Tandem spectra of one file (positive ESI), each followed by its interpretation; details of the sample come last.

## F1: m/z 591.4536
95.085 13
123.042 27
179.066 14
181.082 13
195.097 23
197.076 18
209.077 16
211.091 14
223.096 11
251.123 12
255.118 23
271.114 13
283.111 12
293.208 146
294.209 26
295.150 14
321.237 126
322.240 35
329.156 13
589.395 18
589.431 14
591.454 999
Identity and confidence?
Best ion formula, uncertain: C34H64NaO6+. This scan alone may not settle the call. Estimated probability 0.75. Retention 496 s.
Annotated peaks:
  m/z 123.042 C5H8NaO2+
  m/z 179.066 C8H12NaO3+
  m/z 181.082 C8H14NaO3+
  m/z 209.077 C9H14NaO4+
  m/z 251.123 C12H20NaO4+
  m/z 321.237 C18H34NaO3+
  m/z 591.454 C34H64NaO6+ precursor
Possible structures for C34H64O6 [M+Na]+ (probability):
  4,7-di(nonanoyloxy)heptyl nonanoate, CCCCCCCCC(=O)OCCCC(CCCOC(=O)CCCCCCCC)OC(=O)CCCCCCCC 0.10
  something else 0.90

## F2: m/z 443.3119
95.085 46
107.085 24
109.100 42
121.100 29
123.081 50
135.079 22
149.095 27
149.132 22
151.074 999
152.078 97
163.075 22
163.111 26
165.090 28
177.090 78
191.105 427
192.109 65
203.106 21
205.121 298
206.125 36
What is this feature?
Tentatively CC(=CCCC1(C)CCc2c(C)c(O)cc(C)c2O1)CCC=C(C)CCCC(C)C(=O)O or a related isomer (C28H42O4, [M+H]+). Estimated probability 0.52. Retention 467 s.
Annotated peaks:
  m/z 95.085 C7H11+
  m/z 109.100 C8H13+
  m/z 123.081 C8H11O+
  m/z 151.074 C9H11O2+
  m/z 177.090 C11H13O2+
  m/z 191.105 C12H15O2+
  m/z 205.121 C13H17O2+
Possible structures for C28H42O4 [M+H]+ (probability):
  CC(=CCCC1(C)CCc2c(C)c(O)cc(C)c2O1)CCC=C(C)CCCC(C)C(=O)O 0.08
  COc1cc(C)c2c(c1)CCC(C)(CCC=C(C)CCC=C(C)CCCC(C)C(=O)O)O2 0.08
  CC(=CCCC1(C)CCc2cc(O)c(C)c(C)c2O1)CCC=C(C)CCCC(C)C(=O)O (in silico) 0.07
  COC(=O)C(C)CCCC(C)=CCCC(C)=CCCC1(C)CCc2cc(O)cc(C)c2O1 0.04
  something else 0.73

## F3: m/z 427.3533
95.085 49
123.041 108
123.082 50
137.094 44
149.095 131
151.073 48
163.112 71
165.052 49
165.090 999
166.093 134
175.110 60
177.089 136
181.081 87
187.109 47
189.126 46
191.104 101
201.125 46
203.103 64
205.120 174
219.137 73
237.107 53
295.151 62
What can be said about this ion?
Likely formula C29H46O2 ([M+H]+, ion C29H47O2+). This scan alone may not settle the call. Estimated probability 0.72. Retention 493 s.
Annotated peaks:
  m/z 95.085 C7H11+
  m/z 123.082 C8H11O+
  m/z 149.095 C10H13O+
  m/z 163.112 C11H15O+
  m/z 165.090 C10H13O2+
  m/z 177.089 C11H13O2+
  m/z 189.126 C13H17O+
  m/z 219.137 C14H19O2+
Possible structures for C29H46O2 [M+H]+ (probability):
  CC(C)=CCCC(C)=CCCC(C)CCCC1(C)CCc2c(C)c(O)c(C)c(C)c2O1 0.10
  Cc1c(C)c2c(c(C)c1O)CCC(C)(CCCC(C)CC=CC(C)C=CCC(C)C)O2 0.03
  something else 0.87

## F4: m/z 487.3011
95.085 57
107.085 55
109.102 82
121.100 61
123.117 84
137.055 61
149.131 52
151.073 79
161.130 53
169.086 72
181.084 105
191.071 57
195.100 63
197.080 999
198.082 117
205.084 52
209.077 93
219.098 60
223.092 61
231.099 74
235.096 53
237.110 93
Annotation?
Best ion formula, uncertain: C29H43O6+. Estimated probability 0.75. Retention 472 s.
Annotated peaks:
  m/z 95.085 C7H11+
  m/z 107.085 C8H11+
  m/z 109.102 C8H13+
  m/z 121.100 C9H13+
  m/z 123.117 C9H15+
  m/z 149.131 C11H17+
  m/z 169.086 C9H13O3+
  m/z 191.071 C11H11O3+
  m/z 195.100 C11H15O3+
  m/z 197.080 C10H13O4+
  m/z 205.084 C12H13O3+
  m/z 231.099 C14H15O3+
  m/z 235.096 C13H15O4+
  m/z 237.110 C13H17O4+

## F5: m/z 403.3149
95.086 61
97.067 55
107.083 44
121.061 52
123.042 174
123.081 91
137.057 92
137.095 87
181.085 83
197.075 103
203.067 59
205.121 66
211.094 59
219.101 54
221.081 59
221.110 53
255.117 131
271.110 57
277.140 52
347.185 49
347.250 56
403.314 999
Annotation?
Precursor loses C4H8 to 347.250. By mass alone: 97.067 C6H9O+, 95.086 C7H11+. Retention 486 s.

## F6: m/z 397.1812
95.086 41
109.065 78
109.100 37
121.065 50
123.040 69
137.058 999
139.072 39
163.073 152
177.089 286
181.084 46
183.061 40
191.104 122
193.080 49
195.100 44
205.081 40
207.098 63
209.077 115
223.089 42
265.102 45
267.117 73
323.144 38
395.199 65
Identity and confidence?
Tentative formulas, best first: C15H29N2O10+ 0.20. Retention 499 s.

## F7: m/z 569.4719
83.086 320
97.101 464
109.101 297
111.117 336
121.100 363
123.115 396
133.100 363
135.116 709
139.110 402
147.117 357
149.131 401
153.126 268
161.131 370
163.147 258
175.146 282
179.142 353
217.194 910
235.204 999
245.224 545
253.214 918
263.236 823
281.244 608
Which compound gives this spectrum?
Best ion formula, uncertain: C34H65O6+. Another ion of the same compound would help confirm this. Estimated probability 0.59. Retention 495 s.
Annotated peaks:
  m/z 83.086 C6H11+
  m/z 97.101 C7H13+
  m/z 109.101 C8H13+
  m/z 111.117 C8H15+
  m/z 121.100 C9H13+
  m/z 123.115 C9H15+
  m/z 133.100 C10H13+
  m/z 135.116 C10H15+
  m/z 139.110 C9H15O+
  m/z 147.117 C11H15+
  m/z 149.131 C11H17+
  m/z 153.126 C10H17O+
  m/z 161.131 C12H17+
  m/z 163.147 C12H19+
  m/z 179.142 C12H19O+
  m/z 217.194 C16H25+
  m/z 235.204 C16H27O+
  m/z 245.224 C18H29+
  m/z 253.214 C16H29O2+
  m/z 263.236 C18H31O+

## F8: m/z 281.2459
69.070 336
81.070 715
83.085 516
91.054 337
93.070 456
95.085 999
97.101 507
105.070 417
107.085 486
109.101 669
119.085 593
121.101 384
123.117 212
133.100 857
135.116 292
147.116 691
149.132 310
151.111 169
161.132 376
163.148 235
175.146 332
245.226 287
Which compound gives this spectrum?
A weak lead: FA 18:1;O, C18H34O3, [M+H-H2O]+. Estimated probability 0.56. Retention 480 s.
Annotated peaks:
  m/z 69.070 C5H9+
  m/z 81.070 C6H9+
  m/z 83.085 C6H11+
  m/z 91.054 C7H7+
  m/z 93.070 C7H9+
  m/z 95.085 C7H11+
  m/z 97.101 C7H13+
  m/z 105.070 C8H9+
  m/z 107.085 C8H11+
  m/z 109.101 C8H13+
  m/z 119.085 C9H11+
  m/z 121.101 C9H13+
  m/z 123.117 C9H15+
  m/z 133.100 C10H13+
  m/z 135.116 C10H15+
  m/z 147.116 C11H15+
  m/z 149.132 C11H17+
  m/z 151.111 C10H15O+
  m/z 163.148 C12H19+
  m/z 245.226 C18H29+ loss of 2 H2O

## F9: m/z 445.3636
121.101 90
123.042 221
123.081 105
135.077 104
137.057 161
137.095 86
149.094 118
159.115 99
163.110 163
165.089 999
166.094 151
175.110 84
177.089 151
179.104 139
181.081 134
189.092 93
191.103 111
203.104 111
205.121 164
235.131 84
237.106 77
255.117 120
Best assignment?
Composition C29H49O3+; not identified further. This scan alone may not settle the call. Estimated probability 0.93. Retention 493 s.
Annotated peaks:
  m/z 121.101 C9H13+
  m/z 123.081 C8H11O+
  m/z 137.095 C9H13O+
  m/z 159.115 C12H15+
  m/z 165.089 C10H13O2+
  m/z 175.110 C12H15O+
  m/z 177.089 C11H13O2+
  m/z 189.092 C12H13O2+
  m/z 203.104 C13H15O2+
  m/z 205.121 C13H17O2+
  m/z 235.131 C14H19O3+

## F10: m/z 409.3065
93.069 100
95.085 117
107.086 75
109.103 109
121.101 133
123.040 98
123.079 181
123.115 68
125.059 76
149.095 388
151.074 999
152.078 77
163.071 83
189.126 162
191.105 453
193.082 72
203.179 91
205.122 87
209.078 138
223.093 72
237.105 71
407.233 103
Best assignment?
Best ion formula, uncertain: C28H41O2+. This scan alone may not settle the call. Estimated probability 0.83. Retention 475 s.
Annotated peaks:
  m/z 93.069 C7H9+
  m/z 95.085 C7H11+
  m/z 107.086 C8H11+
  m/z 121.101 C9H13+
  m/z 123.079 C8H11O+
  m/z 125.059 C7H9O2+
  m/z 149.095 C10H13O+
  m/z 151.074 C9H11O2+
  m/z 189.126 C13H17O+
  m/z 191.105 C12H15O2+
  m/z 203.179 C15H23+
  m/z 205.122 C13H17O2+

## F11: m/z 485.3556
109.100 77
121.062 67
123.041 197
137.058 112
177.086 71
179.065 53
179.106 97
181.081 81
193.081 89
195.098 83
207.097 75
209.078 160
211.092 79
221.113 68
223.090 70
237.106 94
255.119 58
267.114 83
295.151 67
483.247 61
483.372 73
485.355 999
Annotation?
Likely formula C29H50O4 ([M+Na]+, ion C29H50NaO4+). Class: Prenol lipids. Another ion of the same compound would help confirm this. Estimated probability 0.83. Retention 493 s.
Annotated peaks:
  m/z 121.062 C6H10NaO+
  m/z 123.041 C5H8NaO2+
  m/z 195.098 C9H16NaO3+
  m/z 207.097 C10H16NaO3+
  m/z 209.078 C9H14NaO4+
  m/z 211.092 C9H16NaO4+
  m/z 221.113 C11H18NaO3+
  m/z 485.355 C29H50NaO4+ precursor

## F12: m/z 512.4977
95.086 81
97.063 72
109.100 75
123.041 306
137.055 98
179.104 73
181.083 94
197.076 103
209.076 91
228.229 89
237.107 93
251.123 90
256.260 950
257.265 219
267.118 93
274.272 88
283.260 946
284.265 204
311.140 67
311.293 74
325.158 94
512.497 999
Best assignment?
Best ion formula, uncertain: C32H66NO3+. Retention 546 s.

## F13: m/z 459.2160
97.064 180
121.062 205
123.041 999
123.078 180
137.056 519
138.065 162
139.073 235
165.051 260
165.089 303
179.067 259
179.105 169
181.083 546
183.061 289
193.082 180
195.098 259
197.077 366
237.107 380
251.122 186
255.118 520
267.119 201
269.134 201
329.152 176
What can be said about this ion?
Best ion formula, uncertain: C20H36NaO10+. Another ion of the same compound would help confirm this. Estimated probability 0.75. Retention 507 s.
Annotated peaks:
  m/z 97.064 C6H9O+
  m/z 121.062 C6H10NaO+
  m/z 123.041 C5H8NaO2+
  m/z 123.078 C6H12NaO+
  m/z 137.056 C6H10NaO2+
  m/z 139.073 C6H12NaO2+
  m/z 165.051 C7H10NaO3+
  m/z 179.067 C8H12NaO3+
  m/z 181.083 C8H14NaO3+
  m/z 183.061 C7H12NaO4+
  m/z 193.082 C9H14NaO3+
  m/z 195.098 C9H16NaO3+
  m/z 197.077 C8H14NaO4+
  m/z 237.107 C11H18NaO4+
  m/z 255.118 C11H20NaO5+
  m/z 267.119 C12H20NaO5+
  m/z 269.134 C12H22NaO5+

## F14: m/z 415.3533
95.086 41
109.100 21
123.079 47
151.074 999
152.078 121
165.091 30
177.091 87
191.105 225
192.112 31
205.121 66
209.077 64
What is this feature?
Best ion formula, uncertain: C28H47O2+. Class: Prenol lipids. Estimated probability 0.87. Retention 514 s.
Annotated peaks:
  m/z 95.086 C7H11+
  m/z 123.079 C8H11O+
  m/z 151.074 C9H11O2+
  m/z 177.091 C11H13O2+
  m/z 191.105 C12H15O2+
  m/z 205.121 C13H17O2+
Possible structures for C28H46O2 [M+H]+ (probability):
  CC(C)=CCCC(C)CCCC(C)CCCC1(C)CCc2cc(O)c(C)c(C)c2O1 0.28
  CC(C)=CCCC(C)CCCC(C)CCCC1(C)CCc2c(C)c(O)cc(C)c2O1 0.13
  something else 0.59

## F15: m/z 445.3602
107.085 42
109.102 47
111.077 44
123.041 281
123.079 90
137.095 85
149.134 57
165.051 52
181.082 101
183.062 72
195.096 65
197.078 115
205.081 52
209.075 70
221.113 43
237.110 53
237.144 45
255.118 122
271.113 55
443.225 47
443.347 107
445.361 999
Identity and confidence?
By mass alone: 149.134 C11H17+, 109.102 C8H13+. Retention 526 s.

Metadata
Sample origin: Mus musculus
MS platform: maXis
Study design: Fecal metabolomics of mice to study how APE1 protects the digestive tract from DNA damage initiated by bacterial infection. Mouse groups (wild type, heterozygous, and other genotypes) were sampled at several weeks.
Preparation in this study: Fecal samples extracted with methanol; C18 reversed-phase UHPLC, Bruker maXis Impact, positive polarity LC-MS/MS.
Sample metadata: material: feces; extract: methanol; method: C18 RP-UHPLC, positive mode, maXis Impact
Project: SEED Mouse Fecal
Tags: mouse, fecal, SEED
